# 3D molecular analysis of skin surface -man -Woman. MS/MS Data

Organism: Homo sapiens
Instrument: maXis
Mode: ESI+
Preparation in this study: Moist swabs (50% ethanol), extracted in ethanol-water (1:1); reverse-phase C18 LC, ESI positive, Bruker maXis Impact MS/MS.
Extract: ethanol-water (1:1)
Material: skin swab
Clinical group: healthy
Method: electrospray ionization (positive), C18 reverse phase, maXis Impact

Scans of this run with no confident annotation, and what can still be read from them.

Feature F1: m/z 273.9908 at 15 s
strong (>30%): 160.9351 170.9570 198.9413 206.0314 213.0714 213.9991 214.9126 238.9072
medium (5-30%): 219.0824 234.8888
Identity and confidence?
Likely inorganic or metal-containing ion.

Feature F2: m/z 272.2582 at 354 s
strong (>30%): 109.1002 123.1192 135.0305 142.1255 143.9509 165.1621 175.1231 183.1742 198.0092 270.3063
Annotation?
Tentative composition C16H34NO2+. Much of the strong signal is not assigned to this ion.
